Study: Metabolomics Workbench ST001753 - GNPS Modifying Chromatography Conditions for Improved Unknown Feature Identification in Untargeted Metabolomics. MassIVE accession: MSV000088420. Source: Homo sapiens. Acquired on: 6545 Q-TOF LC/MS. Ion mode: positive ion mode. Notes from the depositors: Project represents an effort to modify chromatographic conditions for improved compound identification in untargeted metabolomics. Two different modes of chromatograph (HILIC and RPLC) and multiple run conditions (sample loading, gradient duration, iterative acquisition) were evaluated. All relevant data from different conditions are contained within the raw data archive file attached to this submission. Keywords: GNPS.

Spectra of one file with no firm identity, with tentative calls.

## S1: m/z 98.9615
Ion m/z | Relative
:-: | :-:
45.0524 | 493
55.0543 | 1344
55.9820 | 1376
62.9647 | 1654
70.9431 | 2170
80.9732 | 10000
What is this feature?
Reads as inorganic or metal-containing ion. Estimated probability 0.80.

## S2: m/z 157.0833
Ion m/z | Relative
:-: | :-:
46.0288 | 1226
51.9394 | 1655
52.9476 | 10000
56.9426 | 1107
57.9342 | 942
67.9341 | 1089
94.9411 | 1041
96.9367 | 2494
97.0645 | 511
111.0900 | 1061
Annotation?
Reads as inorganic or metal-containing ion. Estimated probability 0.80.

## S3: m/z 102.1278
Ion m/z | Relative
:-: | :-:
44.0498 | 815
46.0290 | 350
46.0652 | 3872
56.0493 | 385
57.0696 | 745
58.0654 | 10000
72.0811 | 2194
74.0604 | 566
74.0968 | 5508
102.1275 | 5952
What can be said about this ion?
[M+H]+ of C6H15N, probably Triethylamine, CCN(CC)CC. Estimated probability 0.80.
Possible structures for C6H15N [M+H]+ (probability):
- Triethylamine, CCN(CC)CC: 0.80
- none of these: 0.20
Assigned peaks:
- 102.1275: C6H16N+ (precursor)
- 74.0968: C4H12N+ (loss of C2H4)
- 72.0811: C4H10N+ (loss of C2H6)
- 58.0654: C3H8N+ (loss of C3H8)
- 57.0696: C4H9+ (loss of C2H7N)
- 46.0652: C2H8N+ (loss of C4H8)
- 44.0498: C2H6N+ (loss of C4H10)

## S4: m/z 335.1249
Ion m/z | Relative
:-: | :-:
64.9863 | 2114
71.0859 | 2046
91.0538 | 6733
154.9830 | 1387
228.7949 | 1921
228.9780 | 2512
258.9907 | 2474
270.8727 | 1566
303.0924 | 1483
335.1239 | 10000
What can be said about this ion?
Low-mass fragments fit 91.0538 C7H7+, 71.0859 C5H11+.

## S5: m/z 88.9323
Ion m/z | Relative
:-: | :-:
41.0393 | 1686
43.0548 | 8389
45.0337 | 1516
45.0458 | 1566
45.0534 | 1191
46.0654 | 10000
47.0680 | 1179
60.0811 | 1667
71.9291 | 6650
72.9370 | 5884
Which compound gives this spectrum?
Reads as iron adduct ion (FeHO2+). Estimated probability 0.97.

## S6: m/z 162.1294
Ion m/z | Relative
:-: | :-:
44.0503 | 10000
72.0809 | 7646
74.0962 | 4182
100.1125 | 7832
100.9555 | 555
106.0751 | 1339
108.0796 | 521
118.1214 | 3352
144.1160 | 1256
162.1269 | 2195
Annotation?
Low-mass fragments fit 74.0962 C4H12N+, 72.0809 C4H10N+, 44.0503 C2H6N+.

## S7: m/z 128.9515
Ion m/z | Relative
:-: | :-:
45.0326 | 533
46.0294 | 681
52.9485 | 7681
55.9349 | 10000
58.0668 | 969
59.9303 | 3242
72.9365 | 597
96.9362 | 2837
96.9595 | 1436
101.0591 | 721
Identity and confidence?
Reads as inorganic or metal-containing ion. Estimated probability 0.80.

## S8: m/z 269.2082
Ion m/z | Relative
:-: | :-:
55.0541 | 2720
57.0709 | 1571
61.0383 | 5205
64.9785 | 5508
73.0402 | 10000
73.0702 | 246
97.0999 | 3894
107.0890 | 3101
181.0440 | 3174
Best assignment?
Low-mass fragments fit 55.0541 C4H7+.

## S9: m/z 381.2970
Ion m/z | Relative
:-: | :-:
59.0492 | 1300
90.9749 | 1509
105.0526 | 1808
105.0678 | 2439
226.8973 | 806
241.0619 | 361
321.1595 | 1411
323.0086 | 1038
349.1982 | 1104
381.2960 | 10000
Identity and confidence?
Low-mass fragments fit 59.0492 C3H7O+.

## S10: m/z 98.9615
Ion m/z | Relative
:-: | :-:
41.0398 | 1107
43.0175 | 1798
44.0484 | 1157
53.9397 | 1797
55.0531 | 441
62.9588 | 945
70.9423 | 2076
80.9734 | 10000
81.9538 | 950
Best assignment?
Reads as inorganic or metal-containing ion. Estimated probability 0.80.

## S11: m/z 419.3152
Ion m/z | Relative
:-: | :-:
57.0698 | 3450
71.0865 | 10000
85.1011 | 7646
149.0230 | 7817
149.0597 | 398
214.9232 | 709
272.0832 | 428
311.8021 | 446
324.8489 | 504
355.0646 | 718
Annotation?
Best ion formula, uncertain: C26H43O4+. The call may need more than this one scan. Estimated probability 0.72.
Possible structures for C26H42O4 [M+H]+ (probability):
- Diisononyl phthalate, CC(C)CCCCCCOC(=O)c1ccccc1C(=O)OCCCCCCC(C)C: 0.19
- Maxacalcitol, C=C1C(=CC=C2CCCC3(C)C2CCC3C(C)OCCC(C)(C)O)CC(O)CC1O: 0.15
- Bis(3,5,5-trimethylhexyl) phthalate, CC(CCOC(=O)c1ccccc1C(=O)OCCC(C)CC(C)(C)C)CC(C)(C)C: 0.06
- Dinonyl phthalate, CCCCCCCCCOC(=O)c1ccccc1C(=O)OCCCCCCCCC: 0.04
- none of these: 0.56
Assigned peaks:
- 149.0230: C8H5O3+
- 85.1011: C6H13+
- 57.0698: C4H9+

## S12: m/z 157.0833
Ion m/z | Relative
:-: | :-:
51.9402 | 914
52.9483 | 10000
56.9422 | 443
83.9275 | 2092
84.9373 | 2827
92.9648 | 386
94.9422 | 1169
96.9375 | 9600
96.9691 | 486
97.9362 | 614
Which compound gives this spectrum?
Reads as inorganic or metal-containing ion. Estimated probability 0.80.

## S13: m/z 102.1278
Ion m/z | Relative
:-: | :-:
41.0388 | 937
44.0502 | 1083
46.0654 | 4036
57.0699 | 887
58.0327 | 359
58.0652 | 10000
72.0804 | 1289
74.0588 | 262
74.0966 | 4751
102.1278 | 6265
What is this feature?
[M+H]+ of C6H15N, probably Triethylamine, CCN(CC)CC. Estimated probability 0.80.
Possible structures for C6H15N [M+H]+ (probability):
- Triethylamine, CCN(CC)CC: 0.80
- none of these: 0.20
Assigned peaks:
- 102.1278: C6H16N+ (precursor)
- 74.0966: C4H12N+ (loss of C2H4)
- 72.0804: C4H10N+ (loss of C2H6)
- 58.0652: C3H8N+ (loss of C3H8)
- 57.0699: C4H9+ (loss of C2H7N)
- 46.0654: C2H8N+ (loss of C4H8)
- 44.0502: C2H6N+ (loss of C4H10)
- 41.0388: C3H5+ (loss of C3H11N)

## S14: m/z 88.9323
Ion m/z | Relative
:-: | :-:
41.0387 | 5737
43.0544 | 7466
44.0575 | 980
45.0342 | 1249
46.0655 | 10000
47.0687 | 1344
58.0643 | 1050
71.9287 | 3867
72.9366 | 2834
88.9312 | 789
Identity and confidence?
Reads as iron adduct ion (FeHO2+). Estimated probability 0.97.

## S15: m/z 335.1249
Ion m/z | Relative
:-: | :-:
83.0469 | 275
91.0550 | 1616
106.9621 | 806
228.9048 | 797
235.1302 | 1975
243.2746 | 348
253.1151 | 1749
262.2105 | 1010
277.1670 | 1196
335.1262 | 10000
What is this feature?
Best ion formula, uncertain: C19H20NaO4+.

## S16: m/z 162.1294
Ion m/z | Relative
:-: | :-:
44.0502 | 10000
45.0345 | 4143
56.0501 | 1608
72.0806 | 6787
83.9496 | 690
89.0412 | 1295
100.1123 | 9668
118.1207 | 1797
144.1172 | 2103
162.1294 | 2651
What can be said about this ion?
Low-mass fragments fit 100.1123 C6H14N+, 72.0806 C4H10N+, 56.0501 C3H6N+, 44.0502 C2H6N+.

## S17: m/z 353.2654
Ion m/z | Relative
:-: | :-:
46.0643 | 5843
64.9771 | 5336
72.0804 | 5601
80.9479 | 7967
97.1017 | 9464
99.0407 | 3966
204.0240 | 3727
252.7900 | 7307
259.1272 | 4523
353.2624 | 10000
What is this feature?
Low-mass fragments fit 97.1017 C7H13+, 72.0804 C4H10N+, 46.0643 C2H8N+.

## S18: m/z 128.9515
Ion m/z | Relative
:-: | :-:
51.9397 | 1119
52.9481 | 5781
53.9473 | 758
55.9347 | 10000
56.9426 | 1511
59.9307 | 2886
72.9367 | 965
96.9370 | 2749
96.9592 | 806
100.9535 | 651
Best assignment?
Reads as inorganic or metal-containing ion. Estimated probability 0.80.

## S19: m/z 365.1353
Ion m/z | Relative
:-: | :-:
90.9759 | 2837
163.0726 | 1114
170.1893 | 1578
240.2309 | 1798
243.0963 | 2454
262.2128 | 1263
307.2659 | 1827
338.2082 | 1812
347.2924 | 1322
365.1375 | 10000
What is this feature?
Best ion formula, uncertain: C20H22NaO5+. Much of the strong signal is not assigned to this ion.

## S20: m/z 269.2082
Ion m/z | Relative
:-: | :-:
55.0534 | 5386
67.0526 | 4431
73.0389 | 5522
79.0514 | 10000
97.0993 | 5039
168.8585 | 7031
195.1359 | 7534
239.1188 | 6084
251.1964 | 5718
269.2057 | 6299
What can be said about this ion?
Mass differences fit H2O to 251.1964. Low-mass fragments fit 55.0534 C4H7+.

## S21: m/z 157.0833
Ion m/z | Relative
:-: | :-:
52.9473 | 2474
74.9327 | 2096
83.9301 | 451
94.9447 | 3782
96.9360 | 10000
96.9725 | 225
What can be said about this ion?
Reads as inorganic or metal-containing ion. Estimated probability 0.80.

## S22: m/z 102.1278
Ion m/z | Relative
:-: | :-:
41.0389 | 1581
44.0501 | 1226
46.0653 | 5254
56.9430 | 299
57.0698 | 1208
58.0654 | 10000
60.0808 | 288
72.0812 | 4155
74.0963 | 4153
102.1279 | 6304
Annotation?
[M+H]+ of C6H15N, probably Triethylamine, CCN(CC)CC. Estimated probability 0.80.
Possible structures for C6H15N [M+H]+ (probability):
- Triethylamine, CCN(CC)CC: 0.80
- none of these: 0.20
Assigned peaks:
- 102.1279: C6H16N+ (precursor)
- 74.0963: C4H12N+ (loss of C2H4)
- 72.0812: C4H10N+ (loss of C2H6)
- 58.0654: C3H8N+ (loss of C3H8)
- 57.0698: C4H9+ (loss of C2H7N)
- 46.0653: C2H8N+ (loss of C4H8)
- 44.0501: C2H6N+ (loss of C4H10)
- 41.0389: C3H5+ (loss of C3H11N)

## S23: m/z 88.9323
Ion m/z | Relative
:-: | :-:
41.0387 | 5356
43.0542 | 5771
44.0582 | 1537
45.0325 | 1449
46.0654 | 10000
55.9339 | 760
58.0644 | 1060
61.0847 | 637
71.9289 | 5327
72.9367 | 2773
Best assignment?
Reads as iron adduct ion (FeHO2+). Estimated probability 0.97.

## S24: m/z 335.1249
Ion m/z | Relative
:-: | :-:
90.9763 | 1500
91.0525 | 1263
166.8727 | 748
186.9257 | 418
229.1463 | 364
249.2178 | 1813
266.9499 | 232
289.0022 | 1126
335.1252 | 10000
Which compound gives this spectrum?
Best ion formula, uncertain: C19H20NaO4+.

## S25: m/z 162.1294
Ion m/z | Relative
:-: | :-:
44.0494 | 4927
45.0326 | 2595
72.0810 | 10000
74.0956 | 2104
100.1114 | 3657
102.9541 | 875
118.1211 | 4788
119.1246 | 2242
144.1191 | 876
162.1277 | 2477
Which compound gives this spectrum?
Low-mass fragments fit 100.1114 C6H14N+, 74.0956 C4H12N+, 72.0810 C4H10N+, 44.0494 C2H6N+.

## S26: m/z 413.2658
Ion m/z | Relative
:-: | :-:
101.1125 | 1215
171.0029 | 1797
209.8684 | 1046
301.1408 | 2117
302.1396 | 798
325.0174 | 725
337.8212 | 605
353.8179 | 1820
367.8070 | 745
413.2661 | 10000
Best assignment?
[M+Na]+ of C24H38O4; a weak lead is Diisooctyl phthalate, CC(C)CCCCCOC(=O)c1ccccc1C(=O)OCCCCCC(C)C or something close to it.

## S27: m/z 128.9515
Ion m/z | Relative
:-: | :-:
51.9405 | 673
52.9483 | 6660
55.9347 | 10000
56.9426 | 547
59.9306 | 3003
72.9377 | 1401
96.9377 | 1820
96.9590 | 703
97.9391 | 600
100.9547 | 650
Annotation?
Reads as inorganic or metal-containing ion. Estimated probability 0.80.

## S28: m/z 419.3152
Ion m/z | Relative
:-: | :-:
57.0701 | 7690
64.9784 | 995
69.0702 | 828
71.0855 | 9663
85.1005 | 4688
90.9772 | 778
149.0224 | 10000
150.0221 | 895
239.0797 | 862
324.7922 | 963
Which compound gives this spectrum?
Ranked ion formulas (unconfirmed): C26H43O4+, score 0.77. The first would be C26H42O4 as [M+H]+. Under C26H43O4+: peaks explained: 149.0224 C8H5O3+, 85.1005 C6H13+, 71.0855 C5H11+, 69.0702 C5H9+, 57.0701 C4H9+. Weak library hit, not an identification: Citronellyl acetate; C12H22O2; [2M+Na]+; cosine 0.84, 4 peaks.

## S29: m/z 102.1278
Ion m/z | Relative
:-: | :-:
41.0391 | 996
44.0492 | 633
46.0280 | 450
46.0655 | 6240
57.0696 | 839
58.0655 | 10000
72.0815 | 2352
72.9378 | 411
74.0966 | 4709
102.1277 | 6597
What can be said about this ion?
[M+H]+ of C6H15N, probably Triethylamine, CCN(CC)CC. Estimated probability 0.80.
Possible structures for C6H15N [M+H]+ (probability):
- Triethylamine, CCN(CC)CC: 0.80
- none of these: 0.20
Assigned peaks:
- 102.1277: C6H16N+ (precursor)
- 74.0966: C4H12N+ (loss of C2H4)
- 72.0815: C4H10N+ (loss of C2H6)
- 58.0655: C3H8N+ (loss of C3H8)
- 57.0696: C4H9+ (loss of C2H7N)
- 46.0655: C2H8N+ (loss of C4H8)
- 44.0492: C2H6N+ (loss of C4H10)
- 41.0391: C3H5+ (loss of C3H11N)

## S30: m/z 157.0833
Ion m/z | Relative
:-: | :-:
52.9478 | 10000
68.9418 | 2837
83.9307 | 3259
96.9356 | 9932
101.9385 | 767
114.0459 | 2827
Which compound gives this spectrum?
Reads as inorganic or metal-containing ion. Estimated probability 0.80.
